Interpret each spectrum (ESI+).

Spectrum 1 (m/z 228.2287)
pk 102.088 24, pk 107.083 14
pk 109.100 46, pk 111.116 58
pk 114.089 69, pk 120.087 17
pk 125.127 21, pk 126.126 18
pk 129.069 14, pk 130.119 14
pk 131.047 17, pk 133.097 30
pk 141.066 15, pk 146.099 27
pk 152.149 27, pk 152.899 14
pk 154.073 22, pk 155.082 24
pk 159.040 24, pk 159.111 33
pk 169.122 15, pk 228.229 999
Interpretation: No formula scored well. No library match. Retention 385 s. Collision energy 16.

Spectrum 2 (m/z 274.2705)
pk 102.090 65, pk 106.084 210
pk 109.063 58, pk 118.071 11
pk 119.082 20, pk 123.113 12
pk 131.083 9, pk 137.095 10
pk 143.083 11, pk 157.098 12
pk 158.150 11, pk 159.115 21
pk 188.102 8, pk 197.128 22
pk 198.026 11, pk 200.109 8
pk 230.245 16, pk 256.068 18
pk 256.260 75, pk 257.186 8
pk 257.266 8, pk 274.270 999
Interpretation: Composition C16H36NO2+; not identified further. This scan alone may not settle the call. Retention 385 s. Collision energy 19.

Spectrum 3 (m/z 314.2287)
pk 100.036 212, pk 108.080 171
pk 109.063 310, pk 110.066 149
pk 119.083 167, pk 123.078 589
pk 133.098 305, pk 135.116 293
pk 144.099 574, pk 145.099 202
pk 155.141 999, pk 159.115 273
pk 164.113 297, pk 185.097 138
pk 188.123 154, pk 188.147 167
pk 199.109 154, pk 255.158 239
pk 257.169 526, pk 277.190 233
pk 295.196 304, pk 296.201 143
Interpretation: Small ions: 108.080 C7H10N+. No formula scored well. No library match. Retention 387 s. Collision energy 23.

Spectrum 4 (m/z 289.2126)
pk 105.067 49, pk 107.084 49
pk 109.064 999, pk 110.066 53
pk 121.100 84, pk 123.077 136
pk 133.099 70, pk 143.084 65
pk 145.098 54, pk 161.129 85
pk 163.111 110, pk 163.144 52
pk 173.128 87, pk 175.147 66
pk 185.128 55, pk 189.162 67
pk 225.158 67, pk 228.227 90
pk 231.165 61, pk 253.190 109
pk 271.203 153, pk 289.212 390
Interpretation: Ion formula probably C19H29O2+. (p = 0.84). Retention 387 s. Collision energy 21.
Peak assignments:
- 289.212: C19H29O2+ precursor
- 271.203: C19H27O+ (loss of H2O)
- 189.162: C14H21+ (loss of C5H8O2)
- 175.147: C13H19+ (loss of C6H10O2)
- 163.111: C11H15O+ (loss of C8H14O)
- 143.084: C11H11+ (loss of C8H18O2)
- 121.100: C9H13+ (loss of C10H16O2)
- 109.064: C7H9O+ (loss of C12H20O)
- 107.084: C8H11+ (loss of C11H18O2)
Structure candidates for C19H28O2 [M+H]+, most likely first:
- Benorterone, CC12CCC(=O)C=C1CC1C2CCC2(C)C1CCC2(C)O (0.07)
- 18-Methyl-19-nortestosterone, CCC12CCC3C4CCC(=O)C=C4CCC3C1CCC2O (0.06)
- CC1=C2CCC3C(CCC4(C)C(O)CCC34)C2CCC1=O (0.05)
- Trestolone, CC1CC2=CC(=O)CCC2C2CCC3(C)C(O)CCC3C12 (0.04)
- something else (0.78)

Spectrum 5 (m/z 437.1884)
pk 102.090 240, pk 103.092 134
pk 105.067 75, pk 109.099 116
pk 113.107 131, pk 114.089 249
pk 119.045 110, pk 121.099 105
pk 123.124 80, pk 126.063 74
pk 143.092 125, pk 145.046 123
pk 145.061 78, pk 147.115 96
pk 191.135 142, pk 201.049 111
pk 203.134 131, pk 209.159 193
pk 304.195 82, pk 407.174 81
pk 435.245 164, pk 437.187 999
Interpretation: Small ions: 147.115 C11H15+, 113.107 C6H13N2+, 109.099 C8H13+. No formula scored well. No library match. Retention 387 s. Collision energy 33.

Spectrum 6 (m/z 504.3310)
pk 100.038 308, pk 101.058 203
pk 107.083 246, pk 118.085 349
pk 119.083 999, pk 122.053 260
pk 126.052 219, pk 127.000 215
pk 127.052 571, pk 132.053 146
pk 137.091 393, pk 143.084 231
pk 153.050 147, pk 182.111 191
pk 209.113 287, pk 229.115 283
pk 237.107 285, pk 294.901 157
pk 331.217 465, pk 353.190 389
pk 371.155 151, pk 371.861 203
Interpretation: Small ions: 143.084 C11H11+, 118.085 C5H12NO2+, 100.038 C4H6NO2+. No formula scored well. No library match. Retention 388 s. Collision energy 38.

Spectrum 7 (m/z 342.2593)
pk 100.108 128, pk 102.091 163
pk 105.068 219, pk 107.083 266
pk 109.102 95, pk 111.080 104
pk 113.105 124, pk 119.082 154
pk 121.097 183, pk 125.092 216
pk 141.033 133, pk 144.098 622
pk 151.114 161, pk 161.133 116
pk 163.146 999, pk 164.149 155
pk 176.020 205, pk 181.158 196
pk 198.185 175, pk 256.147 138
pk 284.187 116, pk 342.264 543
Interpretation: Small ions: 111.080 C7H11O+, 105.068 C8H9+, 102.091 C5H12NO+. No formula scored well. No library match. Retention 391 s. Collision energy 25.

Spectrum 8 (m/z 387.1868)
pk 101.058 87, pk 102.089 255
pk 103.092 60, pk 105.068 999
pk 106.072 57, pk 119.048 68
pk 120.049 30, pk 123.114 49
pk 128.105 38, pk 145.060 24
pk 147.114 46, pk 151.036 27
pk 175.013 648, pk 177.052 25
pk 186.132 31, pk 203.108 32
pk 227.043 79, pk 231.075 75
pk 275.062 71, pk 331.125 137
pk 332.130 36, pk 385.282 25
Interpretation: Ion formula probably C21H27N2O5+. This scan alone may not settle the call. Retention 393 s. Collision energy 29.

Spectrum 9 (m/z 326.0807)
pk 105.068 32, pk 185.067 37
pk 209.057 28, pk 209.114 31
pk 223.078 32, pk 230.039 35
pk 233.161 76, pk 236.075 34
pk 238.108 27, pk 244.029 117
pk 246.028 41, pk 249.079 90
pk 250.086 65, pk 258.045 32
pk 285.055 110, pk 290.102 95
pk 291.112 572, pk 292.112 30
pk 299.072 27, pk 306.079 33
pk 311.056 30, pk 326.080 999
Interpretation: No formula scored well. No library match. Retention 394 s. Collision energy 24.

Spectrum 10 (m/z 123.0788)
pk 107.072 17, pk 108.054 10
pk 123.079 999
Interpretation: Composition C8H11O+; not identified further. May be an in-source fragment. Retention 397 s. Collision energy 7.

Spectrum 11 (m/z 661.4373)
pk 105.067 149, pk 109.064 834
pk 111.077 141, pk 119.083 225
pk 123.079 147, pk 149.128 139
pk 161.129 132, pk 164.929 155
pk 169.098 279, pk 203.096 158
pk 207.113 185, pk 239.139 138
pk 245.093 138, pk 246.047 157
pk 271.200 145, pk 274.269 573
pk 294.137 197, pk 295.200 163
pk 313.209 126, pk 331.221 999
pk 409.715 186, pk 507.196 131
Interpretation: Ion formula probably C42H61O6+. Another ion of the same compound would help confirm this. Much of the strong signal is not assigned to this ion. Retention 399 s. Collision energy 50.

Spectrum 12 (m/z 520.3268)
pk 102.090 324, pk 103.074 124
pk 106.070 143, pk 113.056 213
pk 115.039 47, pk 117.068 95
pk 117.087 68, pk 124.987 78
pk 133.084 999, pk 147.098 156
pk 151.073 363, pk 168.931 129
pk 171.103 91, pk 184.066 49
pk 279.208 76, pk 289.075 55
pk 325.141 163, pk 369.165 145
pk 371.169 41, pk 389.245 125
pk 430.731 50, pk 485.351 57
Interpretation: Ion formula probably C22H50NO12+. Another ion of the same compound would help confirm this. Much of the strong signal is not assigned to this ion. Retention 401 s. Collision energy 39.

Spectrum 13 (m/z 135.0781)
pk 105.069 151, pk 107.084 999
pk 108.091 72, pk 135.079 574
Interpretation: Likely formula C9H10O ([M+H]+, ion C9H11O+). (p = 0.85). Retention 406 s. Collision energy 8.
Peak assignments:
- 135.079: C9H11O+ precursor
- 107.084: C8H11+ (loss of CO)
- 105.069: C8H9+ (loss of CH2O)
Structure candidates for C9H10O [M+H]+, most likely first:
- Cinnamic alcohol, OCC=Cc1ccccc1 (0.27)
- 2,4-Dimethylbenzaldehyde, Cc1ccc(C=O)c(C)c1 (0.11)
- 2-but-1-en-3-yn-2-ylpent-2-enal, C#CC(=C)C(C=O)=CCC (0.03)
- something else (0.59)

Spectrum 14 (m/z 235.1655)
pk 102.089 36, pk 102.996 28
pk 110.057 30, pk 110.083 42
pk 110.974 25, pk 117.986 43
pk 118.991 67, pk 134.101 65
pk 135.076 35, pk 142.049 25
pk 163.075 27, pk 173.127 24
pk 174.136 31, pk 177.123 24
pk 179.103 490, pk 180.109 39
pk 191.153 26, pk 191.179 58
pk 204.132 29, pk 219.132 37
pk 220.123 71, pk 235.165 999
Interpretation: Neutral losses: C4H8 to 179.103. No formula scored well. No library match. Retention 407 s. Collision energy 16.

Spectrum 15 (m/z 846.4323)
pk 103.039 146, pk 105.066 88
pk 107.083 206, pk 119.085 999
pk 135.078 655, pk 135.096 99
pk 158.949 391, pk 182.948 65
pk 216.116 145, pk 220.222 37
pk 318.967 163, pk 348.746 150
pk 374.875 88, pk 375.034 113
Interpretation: Small ions: 119.085 C9H11+, 103.039 C4H7O3+. No formula scored well. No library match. Retention 411 s. Collision energy 65.

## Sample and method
Source: Homo sapiens
Instrument: Agilent 6550 QTOF
This injection: method: RPLC positive mode; material: follicular fluid; fertility status: Control; sample source: Follicular fluid
Study: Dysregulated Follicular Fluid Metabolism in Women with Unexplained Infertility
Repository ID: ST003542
